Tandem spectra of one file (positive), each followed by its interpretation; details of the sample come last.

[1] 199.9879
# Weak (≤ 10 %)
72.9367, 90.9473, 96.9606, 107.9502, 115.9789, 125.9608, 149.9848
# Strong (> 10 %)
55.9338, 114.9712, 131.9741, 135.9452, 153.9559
Reads as inorganic or metal-containing ion. Energy setting: 30.

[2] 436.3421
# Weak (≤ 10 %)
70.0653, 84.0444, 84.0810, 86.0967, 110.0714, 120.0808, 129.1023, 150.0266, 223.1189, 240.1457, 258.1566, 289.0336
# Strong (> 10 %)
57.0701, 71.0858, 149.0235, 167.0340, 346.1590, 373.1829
Ion formula probably C26H46NO4+. Class: Benzene and substituted derivatives. Energy setting: 30.
Annotated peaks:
- 167.0340 = C8H7O4+
- 149.0235 = C8H5O3+
- 120.0808 = C8H10N+
- 86.0967 = C5H12N+
- 84.0810 = C5H10N+
- 84.0444 = C4H6NO+
- 71.0858 = C5H11+
- 70.0653 = C4H8N+
- 57.0701 = C4H9+
Possible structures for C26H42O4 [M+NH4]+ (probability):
- Diisononyl phthalate, CC(C)CCCCCCOC(=O)c1ccccc1C(=O)OCCCCCCC(C)C (0.30)
- Dinonyl phthalate, CCCCCCCCCOC(=O)c1ccccc1C(=O)OCCCCCCCCC (0.05)
- Octyl decyl phthalate, CCCCCCCCCCOC(=O)c1ccccc1C(=O)OCCCCCCCC (0.03)
- none of these (0.62)

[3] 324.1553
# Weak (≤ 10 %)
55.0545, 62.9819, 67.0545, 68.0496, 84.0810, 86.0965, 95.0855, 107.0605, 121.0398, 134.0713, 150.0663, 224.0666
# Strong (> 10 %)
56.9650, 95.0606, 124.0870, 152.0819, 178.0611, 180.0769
Ion formula probably C15H22N3O5+. Energy setting: 50.
Annotated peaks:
- 224.0666 = C9H10N3O4+
- 180.0769 = C8H10N3O2+
- 178.0611 = C8H8N3O2+
- 152.0819 = C7H10N3O+
- 150.0663 = C7H8N3O+
- 134.0713 = C7H8N3+
- 124.0870 = C6H10N3+
- 121.0398 = C6H5N2O+
- 107.0605 = C6H7N2+
- 95.0855 = C7H11+
- 95.0606 = C5H7N2+
- 86.0965 = C5H12N+
- 84.0810 = C5H10N+
- 68.0496 = C4H6N+
- 67.0545 = C5H7+
- 55.0545 = C4H7+

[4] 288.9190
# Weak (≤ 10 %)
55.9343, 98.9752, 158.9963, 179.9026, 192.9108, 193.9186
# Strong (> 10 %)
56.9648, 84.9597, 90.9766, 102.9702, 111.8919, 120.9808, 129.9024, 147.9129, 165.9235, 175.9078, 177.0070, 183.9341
Reads as inorganic or metal-containing ion. Energy setting: 50.

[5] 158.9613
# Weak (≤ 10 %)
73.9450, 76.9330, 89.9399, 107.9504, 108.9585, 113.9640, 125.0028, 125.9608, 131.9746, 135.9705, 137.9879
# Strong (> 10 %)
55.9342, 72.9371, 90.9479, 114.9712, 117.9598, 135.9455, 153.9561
Reads as inorganic or metal-containing ion. Energy setting: 25.

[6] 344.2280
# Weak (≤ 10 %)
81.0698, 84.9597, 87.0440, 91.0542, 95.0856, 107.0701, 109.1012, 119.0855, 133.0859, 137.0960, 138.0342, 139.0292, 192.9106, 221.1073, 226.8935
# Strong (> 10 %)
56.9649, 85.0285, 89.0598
Tentatively heptaethylene glycol, OCCOCCOCCOCCOCCOCCOCCO (C14H30O8, [M+NH4]+). Class: Organooxygen compounds. Energy setting: 50.
Annotated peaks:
- 137.0960 = C9H13O+
- 133.0859 = C6H13O3+
- 119.0855 = C9H11+
- 95.0856 = C7H11+
- 89.0598 = C4H9O2+
- 87.0440 = C4H7O2+
- 85.0285 = C4H5O2+
Possible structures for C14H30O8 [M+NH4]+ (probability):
- heptaethylene glycol, OCCOCCOCCOCCOCCOCCOCCO (0.60)
- none of these (0.40)

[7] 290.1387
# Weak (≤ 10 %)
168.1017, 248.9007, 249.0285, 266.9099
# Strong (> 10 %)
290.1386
Ion formula probably C16H20NO4+. Energy setting: 10.

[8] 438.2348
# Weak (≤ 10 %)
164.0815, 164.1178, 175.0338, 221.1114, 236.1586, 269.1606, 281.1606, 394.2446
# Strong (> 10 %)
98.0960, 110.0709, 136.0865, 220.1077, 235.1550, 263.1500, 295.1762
C20H32N5O6+; most likely C20H31N5O6 as [M+H]+. No structure assigned. Class: Carboxylic acids and derivatives. This scan alone may not settle the call. Energy setting: 30.
Annotated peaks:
- 295.1762 = C14H23N4O3+
- 281.1606 = C13H21N4O3+
- 263.1500 = C13H19N4O2+
- 235.1550 = C12H19N4O+
- 220.1077 = C11H14N3O2+
- 164.1178 = C9H14N3+
- 164.0815 = C8H10N3O+
- 136.0865 = C7H10N3+
- 110.0709 = C5H8N3+
- 98.0960 = C6H12N+

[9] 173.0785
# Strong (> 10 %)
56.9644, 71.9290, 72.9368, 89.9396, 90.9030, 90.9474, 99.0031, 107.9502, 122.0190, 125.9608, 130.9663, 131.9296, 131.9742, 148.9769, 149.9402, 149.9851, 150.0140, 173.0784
Ion formula probably C6H14NaO4+. This spectrum alone may not be enough to confirm it. Much of the strong signal is not assigned to this ion. Energy setting: 30.

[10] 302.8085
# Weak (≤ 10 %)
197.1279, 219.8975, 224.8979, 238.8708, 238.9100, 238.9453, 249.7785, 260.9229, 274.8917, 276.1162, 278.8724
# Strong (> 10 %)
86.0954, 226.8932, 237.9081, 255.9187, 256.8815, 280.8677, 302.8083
Reads as inorganic or metal-containing ion. Energy setting: 25.

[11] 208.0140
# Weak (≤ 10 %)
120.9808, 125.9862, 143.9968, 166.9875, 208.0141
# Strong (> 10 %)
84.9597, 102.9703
Reads as inorganic or metal-containing ion. Energy setting: 25.

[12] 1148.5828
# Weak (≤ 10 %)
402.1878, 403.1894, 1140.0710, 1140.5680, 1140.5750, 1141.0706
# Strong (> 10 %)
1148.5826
Ion formula probably C55H90NO24+. Energy setting: 10.

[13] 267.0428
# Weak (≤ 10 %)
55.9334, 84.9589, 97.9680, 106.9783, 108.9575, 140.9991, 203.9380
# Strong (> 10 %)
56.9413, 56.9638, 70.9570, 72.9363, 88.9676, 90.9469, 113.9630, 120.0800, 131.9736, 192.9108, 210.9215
Reads as inorganic or metal-containing ion. Energy setting: 50.

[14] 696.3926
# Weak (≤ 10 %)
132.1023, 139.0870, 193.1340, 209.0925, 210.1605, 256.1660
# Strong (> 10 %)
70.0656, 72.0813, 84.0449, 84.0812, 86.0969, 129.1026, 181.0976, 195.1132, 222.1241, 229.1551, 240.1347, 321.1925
The ion is C32H54N7O10+. This scan alone may not settle the call. Energy setting: 50.
Annotated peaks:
- 321.1925 = C16H25N4O3+
- 256.1660 = C12H22N3O3+
- 240.1347 = C11H18N3O3+
- 229.1551 = C11H21N2O3+
- 222.1241 = C11H16N3O2+
- 210.1605 = C11H20N3O+
- 209.0925 = C10H13N2O3+
- 195.1132 = C10H15N2O2+
- 193.1340 = C11H17N2O+
- 181.0976 = C9H13N2O2+
- 139.0870 = C7H11N2O+
- 132.1023 = C6H14NO2+
- 129.1026 = C6H13N2O+
- 86.0969 = C5H12N+
- 84.0812 = C5H10N+
- 84.0449 = C4H6NO+
- 72.0813 = C4H10N+
- 70.0656 = C4H8N+

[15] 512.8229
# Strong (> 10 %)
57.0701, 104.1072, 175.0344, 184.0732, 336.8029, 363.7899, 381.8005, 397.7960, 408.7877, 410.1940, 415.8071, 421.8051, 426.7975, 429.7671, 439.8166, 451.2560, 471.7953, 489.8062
Reads as inorganic or metal-containing ion. Energy setting: 25.

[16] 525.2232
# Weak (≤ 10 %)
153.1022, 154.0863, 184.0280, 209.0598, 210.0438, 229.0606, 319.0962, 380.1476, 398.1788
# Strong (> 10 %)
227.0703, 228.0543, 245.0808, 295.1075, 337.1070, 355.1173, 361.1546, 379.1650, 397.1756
Ion formula probably C28H33N2O8+. Energy setting: 50.
Annotated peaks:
- 397.1756 = C22H25N2O5+
- 379.1650 = C22H23N2O4+
- 361.1546 = C22H21N2O3+
- 355.1173 = C20H19O6+
- 337.1070 = C20H17O5+
- 319.0962 = C20H15O4+
- 295.1075 = C17H15N2O3+
- 245.0808 = C14H13O4+
- 227.0703 = C14H11O3+
- 209.0598 = C14H9O2+
- 154.0863 = C8H12NO2+
- 153.1022 = C8H13N2O+

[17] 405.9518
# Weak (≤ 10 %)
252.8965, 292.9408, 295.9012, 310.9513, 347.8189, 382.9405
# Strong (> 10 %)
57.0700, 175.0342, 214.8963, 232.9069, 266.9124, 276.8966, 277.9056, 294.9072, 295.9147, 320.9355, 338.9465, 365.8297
Reads as inorganic or metal-containing ion. Energy setting: 25.

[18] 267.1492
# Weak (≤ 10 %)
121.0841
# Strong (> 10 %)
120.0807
Ion formula probably C17H19N2O+. Energy setting: 20.
Annotated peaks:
- 120.0807 = C8H10N+

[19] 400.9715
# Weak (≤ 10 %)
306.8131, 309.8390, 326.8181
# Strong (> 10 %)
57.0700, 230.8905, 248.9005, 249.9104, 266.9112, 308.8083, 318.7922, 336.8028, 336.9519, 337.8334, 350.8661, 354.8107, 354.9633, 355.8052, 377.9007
Reads as inorganic or metal-containing ion. Energy setting: 25.

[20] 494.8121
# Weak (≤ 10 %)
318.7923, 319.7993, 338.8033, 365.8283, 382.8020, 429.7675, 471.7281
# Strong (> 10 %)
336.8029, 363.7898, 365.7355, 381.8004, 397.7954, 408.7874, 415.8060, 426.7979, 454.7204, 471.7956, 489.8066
Reads as inorganic or metal-containing ion. Energy setting: 25.

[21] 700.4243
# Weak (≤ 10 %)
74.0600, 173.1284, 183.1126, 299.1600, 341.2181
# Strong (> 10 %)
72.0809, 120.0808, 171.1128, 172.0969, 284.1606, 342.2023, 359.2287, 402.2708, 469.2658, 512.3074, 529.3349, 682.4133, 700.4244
Ion formula probably C32H58N7O10+. Energy setting: 20.
Annotated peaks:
- 700.4244 = C32H58N7O10+ precursor
- 682.4133 = C32H56N7O9+
- 529.3349 = C24H45N6O7+
- 512.3074 = C24H42N5O7+
- 469.2658 = C22H37N4O7+
- 402.2708 = C18H36N5O5+
- 359.2287 = C16H31N4O5+
- 342.2023 = C16H28N3O5+
- 341.2181 = C16H29N4O4+
- 299.1600 = C14H23N2O5+
- 284.1606 = C13H22N3O4+
- 183.1126 = C9H15N2O2+
- 173.1284 = C8H17N2O2+
- 172.0969 = C8H14NO3+
- 171.1128 = C8H15N2O2+
- 120.0808 = C8H10N+
- 74.0600 = C3H8NO+
- 72.0809 = C4H10N+

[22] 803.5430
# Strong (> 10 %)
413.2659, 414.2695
Ion formula probably C48H76NaO8+. Energy setting: 10.
Annotated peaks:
- 413.2659 = C24H38NaO4+

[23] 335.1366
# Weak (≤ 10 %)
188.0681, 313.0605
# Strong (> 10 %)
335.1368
Ion formula probably C18H20N2NaO3+. This ion alone may not settle the call. Energy setting: 10.
Annotated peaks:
- 335.1368 = C18H20N2NaO3+ precursor
- 188.0681 = C9H11NNaO2+

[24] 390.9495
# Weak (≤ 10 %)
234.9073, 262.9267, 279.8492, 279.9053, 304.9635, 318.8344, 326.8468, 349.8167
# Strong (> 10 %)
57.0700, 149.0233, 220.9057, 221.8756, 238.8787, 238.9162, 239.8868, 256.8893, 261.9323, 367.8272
Reads as inorganic or metal-containing ion. Energy setting: 25.

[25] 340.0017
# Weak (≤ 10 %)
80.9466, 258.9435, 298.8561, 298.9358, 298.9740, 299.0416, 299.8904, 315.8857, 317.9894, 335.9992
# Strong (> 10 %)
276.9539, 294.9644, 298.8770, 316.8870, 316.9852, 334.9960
Reads as inorganic or metal-containing ion. Energy setting: 10.

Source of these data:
Source given for the study: Homo sapiens
Data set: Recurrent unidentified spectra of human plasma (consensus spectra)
